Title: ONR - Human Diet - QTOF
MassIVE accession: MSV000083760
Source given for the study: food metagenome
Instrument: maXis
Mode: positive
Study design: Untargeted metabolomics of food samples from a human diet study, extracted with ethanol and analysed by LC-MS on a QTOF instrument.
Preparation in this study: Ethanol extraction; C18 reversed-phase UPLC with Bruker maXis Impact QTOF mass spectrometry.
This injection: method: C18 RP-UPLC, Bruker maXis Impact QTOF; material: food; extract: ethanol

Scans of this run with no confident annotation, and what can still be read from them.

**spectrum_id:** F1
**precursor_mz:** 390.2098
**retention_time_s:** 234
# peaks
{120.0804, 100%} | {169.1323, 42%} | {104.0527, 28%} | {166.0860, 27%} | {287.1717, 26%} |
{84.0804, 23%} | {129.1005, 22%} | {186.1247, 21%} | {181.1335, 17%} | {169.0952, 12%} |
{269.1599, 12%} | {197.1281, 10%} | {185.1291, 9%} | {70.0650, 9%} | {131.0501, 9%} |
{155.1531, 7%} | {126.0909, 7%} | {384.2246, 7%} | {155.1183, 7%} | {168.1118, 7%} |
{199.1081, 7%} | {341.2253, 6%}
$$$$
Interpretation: Small ions: 155.1531 C9H19N2+, 155.1183 C8H15N2O+, 120.0804 C8H10N+, 84.0804 C5H10N+, 70.0650 C4H8N+. Commonly read as 120.0804 (phenylalanine immonium), 84.0804 (lysine or pipecolate immonium), though other structures fit.

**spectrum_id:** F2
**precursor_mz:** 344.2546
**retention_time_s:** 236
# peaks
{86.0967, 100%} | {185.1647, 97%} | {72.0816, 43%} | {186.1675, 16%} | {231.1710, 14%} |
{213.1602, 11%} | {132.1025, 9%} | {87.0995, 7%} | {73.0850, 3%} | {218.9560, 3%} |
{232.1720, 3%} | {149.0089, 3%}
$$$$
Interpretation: [M+H]+ of C17H33N3O4; a weak lead is Val-Leu-Ile, CCC(C)C(NC(=O)C(CC(C)C)NC(=O)C(N)C(C)C)C(=O)O or something close to it. Likely class: Polypeptides. Confidence 0.52.
Chance of each structure for C17H33N3O4 [M+H]+: 0.06 Val-Ile-Ile, CCC(C)C(NC(=O)C(NC(=O)C(N)C(C)C)C(C)CC)C(=O)O; 0.04 Val-Ile-Leu, CCC(C)C(NC(=O)C(N)C(C)C)C(=O)NC(CC(C)C)C(=O)O; 0.03 Val-Leu-Ile, CCC(C)C(NC(=O)C(CC(C)C)NC(=O)C(N)C(C)C)C(=O)O; 0.87 something else

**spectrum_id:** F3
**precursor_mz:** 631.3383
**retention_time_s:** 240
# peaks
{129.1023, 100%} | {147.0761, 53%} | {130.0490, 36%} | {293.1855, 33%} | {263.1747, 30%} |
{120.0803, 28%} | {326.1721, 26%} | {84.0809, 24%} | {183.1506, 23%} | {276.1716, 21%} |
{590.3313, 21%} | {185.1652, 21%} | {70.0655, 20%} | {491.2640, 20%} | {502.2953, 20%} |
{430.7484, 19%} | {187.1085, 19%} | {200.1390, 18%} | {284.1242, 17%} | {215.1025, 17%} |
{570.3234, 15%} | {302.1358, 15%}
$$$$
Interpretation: Mass differences fit C5H7NO3 to 502.2953. Small ions: 147.0761 C5H11N2O3+, 130.0490 C5H8NO3+, 129.1023 C6H13N2O+, 120.0803 C8H10N+, 84.0809 C5H10N+, 70.0655 C4H8N+. Commonly read as 120.0803 (phenylalanine immonium), 84.0809 (lysine or pipecolate immonium), 70.0655 (proline immonium), though other structures fit.

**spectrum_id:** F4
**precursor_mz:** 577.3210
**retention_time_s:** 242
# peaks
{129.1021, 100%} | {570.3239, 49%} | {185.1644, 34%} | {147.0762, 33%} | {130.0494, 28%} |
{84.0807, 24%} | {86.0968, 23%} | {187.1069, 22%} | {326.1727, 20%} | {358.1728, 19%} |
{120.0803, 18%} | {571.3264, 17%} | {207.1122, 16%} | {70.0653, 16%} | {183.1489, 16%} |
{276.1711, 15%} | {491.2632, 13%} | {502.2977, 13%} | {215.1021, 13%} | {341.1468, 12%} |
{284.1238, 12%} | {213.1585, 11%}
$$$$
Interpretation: Small ions: 147.0762 C5H11N2O3+, 130.0494 C5H8NO3+, 120.0803 C8H10N+, 86.0968 C5H12N+, 84.0807 C5H10N+, 70.0653 C4H8N+. Commonly read as 120.0803 (phenylalanine immonium), 86.0968 (leucine or isoleucine immonium), 84.0807 (lysine or pipecolate immonium), though other structures fit.

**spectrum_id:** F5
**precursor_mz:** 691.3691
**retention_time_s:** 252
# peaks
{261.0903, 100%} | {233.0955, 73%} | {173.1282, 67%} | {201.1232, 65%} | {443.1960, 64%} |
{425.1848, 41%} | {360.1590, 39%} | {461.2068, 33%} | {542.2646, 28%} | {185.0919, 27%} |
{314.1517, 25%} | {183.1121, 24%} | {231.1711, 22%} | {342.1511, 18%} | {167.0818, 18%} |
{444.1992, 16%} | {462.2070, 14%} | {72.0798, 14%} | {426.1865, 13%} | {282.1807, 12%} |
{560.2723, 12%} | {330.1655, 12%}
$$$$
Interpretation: Small ions: 72.0798 C4H10N+.

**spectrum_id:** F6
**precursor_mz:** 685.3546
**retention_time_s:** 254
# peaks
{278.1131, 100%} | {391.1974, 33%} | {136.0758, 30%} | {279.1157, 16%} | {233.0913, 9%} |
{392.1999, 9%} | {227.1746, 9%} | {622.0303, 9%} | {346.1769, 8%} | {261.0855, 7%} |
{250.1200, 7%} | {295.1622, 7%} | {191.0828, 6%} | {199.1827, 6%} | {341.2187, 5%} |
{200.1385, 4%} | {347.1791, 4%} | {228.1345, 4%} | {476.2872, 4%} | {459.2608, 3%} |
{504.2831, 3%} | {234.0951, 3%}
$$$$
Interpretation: Ion C34H49N6O9+, likely [M+H]+ of C34H48N6O9; structure open. A better scan would help confirm this. Confidence 0.86.

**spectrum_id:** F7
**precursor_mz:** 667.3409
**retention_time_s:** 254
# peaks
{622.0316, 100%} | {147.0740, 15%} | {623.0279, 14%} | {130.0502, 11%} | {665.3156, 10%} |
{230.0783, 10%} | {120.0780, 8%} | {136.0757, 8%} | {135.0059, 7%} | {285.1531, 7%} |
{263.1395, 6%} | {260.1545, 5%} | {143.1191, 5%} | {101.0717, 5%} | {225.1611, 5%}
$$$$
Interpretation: Small ions: 136.0757 C8H10NO+, 130.0502 C5H8NO3+.

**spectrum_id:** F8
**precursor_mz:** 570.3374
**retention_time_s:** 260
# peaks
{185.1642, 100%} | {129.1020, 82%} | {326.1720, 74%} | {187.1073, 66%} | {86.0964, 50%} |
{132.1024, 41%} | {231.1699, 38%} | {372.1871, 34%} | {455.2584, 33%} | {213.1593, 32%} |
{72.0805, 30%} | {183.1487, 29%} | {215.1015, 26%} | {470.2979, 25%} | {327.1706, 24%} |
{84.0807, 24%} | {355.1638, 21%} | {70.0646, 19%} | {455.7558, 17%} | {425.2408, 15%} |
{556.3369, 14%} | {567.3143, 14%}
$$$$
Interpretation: Small ions: 132.1024 C6H14NO2+, 86.0964 C5H12N+, 84.0807 C5H10N+, 72.0805 C4H10N+, 70.0646 C4H8N+. Commonly read as 86.0964 (leucine or isoleucine immonium), 84.0807 (lysine or pipecolate immonium), 70.0646 (proline immonium), though other structures fit.

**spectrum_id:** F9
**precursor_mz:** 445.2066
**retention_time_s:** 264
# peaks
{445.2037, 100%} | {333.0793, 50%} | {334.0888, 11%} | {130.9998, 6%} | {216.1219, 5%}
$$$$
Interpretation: Best ion formula, uncertain: C19H34NaO10+. A better scan would help confirm this. Confidence 0.62.
Chance of each structure for C19H34O10 [M+Na]+: 0.18 1-Octen-3-yl primeveroside, C=CC(CCCCC)OC1OC(COC2OCC(O)C(O)C2O)C(O)C(O)C1O; 0.82 something else

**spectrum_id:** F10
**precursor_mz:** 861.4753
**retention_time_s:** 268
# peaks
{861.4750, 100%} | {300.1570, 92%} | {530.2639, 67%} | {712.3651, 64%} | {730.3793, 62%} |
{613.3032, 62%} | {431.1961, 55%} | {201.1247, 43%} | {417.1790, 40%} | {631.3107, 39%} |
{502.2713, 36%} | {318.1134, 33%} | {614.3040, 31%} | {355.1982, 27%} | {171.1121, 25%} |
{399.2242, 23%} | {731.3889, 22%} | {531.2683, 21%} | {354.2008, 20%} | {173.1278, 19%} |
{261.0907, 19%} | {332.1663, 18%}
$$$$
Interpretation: Main product ions: 173.1278 C8H17N2O2+, 171.1121 C8H15N2O2+. Ion C38H69N8O12S+, likely [M+H]+ of C38H68N8O12S; structure open. Likely class: Carboxylic acids and derivatives. Confidence 0.76.

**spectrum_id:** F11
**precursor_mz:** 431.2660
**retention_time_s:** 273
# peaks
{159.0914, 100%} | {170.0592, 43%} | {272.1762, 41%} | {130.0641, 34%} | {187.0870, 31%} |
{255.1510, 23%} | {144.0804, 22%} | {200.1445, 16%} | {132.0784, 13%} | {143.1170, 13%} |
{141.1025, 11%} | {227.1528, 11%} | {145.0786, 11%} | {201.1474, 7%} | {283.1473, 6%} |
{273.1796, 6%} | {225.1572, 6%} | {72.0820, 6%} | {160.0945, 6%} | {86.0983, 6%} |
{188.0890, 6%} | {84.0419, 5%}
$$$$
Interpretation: [M+H]+ of C23H34N4O4; a weak lead is CCC(C)C(NC(=O)C(N)Cc1c[nH]c2ccccc12)C(=O)NC(CC(C)C)C(=O)O or something close to it. Confidence 0.52.
Chance of each structure for C23H34N4O4 [M+H]+: 0.13 CCC(C)C(NC(=O)C(N)Cc1c[nH]c2ccccc12)C(=O)NC(CC(C)C)C(=O)O; 0.11 CCC(C)C(NC(=O)C(CC(C)C)NC(=O)C(N)Cc1c[nH]c2ccccc12)C(=O)O; 0.09 CCC(C)C(NC(=O)C(NC(=O)C(N)Cc1c[nH]c2ccccc12)C(C)CC)C(=O)O; 0.09 CC(C)CC(NC(=O)C(CC(C)C)NC(=O)C(N)Cc1c[nH]c2ccccc12)C(=O)O; 0.58 something else

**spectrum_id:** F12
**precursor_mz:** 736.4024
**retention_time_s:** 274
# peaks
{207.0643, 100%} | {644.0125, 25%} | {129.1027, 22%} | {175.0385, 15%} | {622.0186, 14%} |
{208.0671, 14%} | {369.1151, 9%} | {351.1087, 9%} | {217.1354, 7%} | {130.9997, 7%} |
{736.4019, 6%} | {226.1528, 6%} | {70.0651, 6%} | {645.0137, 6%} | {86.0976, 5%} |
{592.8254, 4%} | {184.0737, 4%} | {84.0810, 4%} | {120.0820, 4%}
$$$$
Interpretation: Small ions: 129.1027 C6H13N2O+, 70.0651 C4H8N+.

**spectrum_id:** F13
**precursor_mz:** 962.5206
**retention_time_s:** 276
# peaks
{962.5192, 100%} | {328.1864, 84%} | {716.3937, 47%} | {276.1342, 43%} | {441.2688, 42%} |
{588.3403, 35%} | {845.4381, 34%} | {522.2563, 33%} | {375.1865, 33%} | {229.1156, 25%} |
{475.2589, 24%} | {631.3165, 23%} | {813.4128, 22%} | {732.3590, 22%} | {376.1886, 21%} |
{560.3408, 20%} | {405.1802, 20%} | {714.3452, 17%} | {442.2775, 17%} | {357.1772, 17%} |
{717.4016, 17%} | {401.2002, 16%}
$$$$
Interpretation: Ion C42H76N9O14S+, likely [M+H]+ of C42H75N9O14S; structure open. A better scan would help confirm this. Confidence 0.74.

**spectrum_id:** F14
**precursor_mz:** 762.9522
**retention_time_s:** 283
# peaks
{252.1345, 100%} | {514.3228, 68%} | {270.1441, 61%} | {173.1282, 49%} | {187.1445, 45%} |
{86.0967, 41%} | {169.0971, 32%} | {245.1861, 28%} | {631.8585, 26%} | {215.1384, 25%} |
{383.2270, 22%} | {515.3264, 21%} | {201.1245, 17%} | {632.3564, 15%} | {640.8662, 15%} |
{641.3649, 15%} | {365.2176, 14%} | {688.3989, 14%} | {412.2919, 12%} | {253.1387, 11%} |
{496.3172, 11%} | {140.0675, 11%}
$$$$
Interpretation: Small ions: 86.0967 C5H12N+. Commonly read as 86.0967 (leucine or isoleucine immonium), though other structures fit.

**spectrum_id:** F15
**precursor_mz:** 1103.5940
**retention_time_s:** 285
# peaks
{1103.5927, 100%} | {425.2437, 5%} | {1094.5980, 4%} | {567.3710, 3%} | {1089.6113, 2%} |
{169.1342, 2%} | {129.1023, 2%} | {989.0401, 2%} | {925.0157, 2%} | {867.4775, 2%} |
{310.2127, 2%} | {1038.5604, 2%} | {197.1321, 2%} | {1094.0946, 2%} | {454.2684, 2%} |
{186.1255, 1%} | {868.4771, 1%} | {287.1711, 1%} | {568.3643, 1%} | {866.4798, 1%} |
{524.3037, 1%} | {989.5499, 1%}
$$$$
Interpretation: Small ions: 169.1342 C9H17N2O+, 129.1023 C6H13N2O+.

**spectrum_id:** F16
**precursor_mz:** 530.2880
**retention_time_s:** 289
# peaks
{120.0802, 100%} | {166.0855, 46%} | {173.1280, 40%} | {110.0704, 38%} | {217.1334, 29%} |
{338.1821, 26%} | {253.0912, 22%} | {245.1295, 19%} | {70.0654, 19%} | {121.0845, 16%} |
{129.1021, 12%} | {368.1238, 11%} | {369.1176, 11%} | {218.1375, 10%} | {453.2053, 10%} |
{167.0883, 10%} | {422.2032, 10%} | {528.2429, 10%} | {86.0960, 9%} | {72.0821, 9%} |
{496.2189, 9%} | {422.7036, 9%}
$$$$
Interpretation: Small ions: 120.0802 C8H10N+, 110.0704 C5H8N3+, 86.0960 C5H12N+, 70.0654 C4H8N+. Commonly read as 120.0802 (phenylalanine immonium), 110.0704 (histidine immonium), 70.0654 (proline immonium), though other structures fit.

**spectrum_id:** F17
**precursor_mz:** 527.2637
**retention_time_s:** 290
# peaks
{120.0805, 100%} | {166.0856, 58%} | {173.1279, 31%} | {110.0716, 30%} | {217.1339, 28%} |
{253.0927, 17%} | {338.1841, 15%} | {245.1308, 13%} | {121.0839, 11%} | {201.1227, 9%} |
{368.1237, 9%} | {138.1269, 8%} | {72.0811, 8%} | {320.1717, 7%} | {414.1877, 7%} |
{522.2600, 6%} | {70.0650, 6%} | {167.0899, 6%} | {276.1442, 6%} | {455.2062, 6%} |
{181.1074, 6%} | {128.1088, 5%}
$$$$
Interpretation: Small ions: 138.1269 C9H16N+, 120.0805 C8H10N+, 72.0811 C4H10N+, 70.0650 C4H8N+. Commonly read as 120.0805 (phenylalanine immonium), though other structures fit.

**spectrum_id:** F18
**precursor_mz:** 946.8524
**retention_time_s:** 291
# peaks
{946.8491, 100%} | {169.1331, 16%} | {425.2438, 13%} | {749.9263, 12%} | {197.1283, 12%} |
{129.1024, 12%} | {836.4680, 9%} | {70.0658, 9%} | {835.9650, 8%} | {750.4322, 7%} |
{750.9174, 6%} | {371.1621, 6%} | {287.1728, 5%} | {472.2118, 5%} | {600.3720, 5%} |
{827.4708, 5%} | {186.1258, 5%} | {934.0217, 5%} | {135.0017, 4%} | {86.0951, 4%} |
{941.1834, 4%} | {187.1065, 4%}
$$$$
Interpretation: Small ions: 129.1024 C6H13N2O+, 70.0658 C4H8N+. Commonly read as 70.0658 (proline immonium), though other structures fit.

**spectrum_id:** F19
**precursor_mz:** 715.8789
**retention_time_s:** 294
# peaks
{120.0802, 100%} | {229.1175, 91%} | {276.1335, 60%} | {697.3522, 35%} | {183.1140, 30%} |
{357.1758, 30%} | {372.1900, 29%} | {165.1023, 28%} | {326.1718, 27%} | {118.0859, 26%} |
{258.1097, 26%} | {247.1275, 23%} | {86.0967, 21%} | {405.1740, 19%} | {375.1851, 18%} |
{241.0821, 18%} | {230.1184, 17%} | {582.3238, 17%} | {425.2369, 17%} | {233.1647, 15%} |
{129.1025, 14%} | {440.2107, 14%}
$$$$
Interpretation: Small ions: 165.1023 C9H13N2O+, 129.1025 C6H13N2O+, 120.0802 C8H10N+, 118.0859 C5H12NO2+, 86.0967 C5H12N+. Commonly read as 120.0802 (phenylalanine immonium), 86.0967 (leucine or isoleucine immonium), though other structures fit.

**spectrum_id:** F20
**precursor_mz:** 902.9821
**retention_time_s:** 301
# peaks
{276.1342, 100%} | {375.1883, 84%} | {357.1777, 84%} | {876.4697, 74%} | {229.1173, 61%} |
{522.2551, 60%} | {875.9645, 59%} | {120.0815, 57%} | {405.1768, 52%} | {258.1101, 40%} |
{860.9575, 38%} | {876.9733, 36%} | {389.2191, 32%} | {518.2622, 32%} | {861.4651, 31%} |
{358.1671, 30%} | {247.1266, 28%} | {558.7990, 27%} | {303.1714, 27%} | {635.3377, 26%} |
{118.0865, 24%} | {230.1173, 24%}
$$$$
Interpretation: Small ions: 120.0815 C8H10N+, 118.0865 C5H12NO2+. Commonly read as 120.0815 (phenylalanine immonium), though other structures fit.

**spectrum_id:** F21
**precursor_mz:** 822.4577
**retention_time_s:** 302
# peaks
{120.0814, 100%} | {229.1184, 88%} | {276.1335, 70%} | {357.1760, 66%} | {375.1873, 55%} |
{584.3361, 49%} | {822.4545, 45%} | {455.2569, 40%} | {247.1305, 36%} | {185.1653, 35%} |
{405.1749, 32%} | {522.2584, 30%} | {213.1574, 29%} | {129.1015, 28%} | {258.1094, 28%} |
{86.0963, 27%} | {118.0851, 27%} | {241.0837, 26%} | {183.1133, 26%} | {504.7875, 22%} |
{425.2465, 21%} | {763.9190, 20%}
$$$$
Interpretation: Small ions: 120.0814 C8H10N+, 118.0851 C5H12NO2+, 86.0963 C5H12N+. Commonly read as 120.0814 (phenylalanine immonium), 86.0963 (leucine or isoleucine immonium), though other structures fit.

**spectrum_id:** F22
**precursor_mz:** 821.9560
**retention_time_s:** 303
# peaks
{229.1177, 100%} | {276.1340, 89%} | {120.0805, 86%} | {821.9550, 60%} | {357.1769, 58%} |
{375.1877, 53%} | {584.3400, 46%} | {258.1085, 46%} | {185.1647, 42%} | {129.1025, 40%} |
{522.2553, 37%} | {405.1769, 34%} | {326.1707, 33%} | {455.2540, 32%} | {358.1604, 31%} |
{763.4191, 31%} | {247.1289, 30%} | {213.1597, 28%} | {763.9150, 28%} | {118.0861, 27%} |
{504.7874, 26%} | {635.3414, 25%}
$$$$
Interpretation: Small ions: 129.1025 C6H13N2O+, 120.0805 C8H10N+, 118.0861 C5H12NO2+. Commonly read as 120.0805 (phenylalanine immonium), though other structures fit.
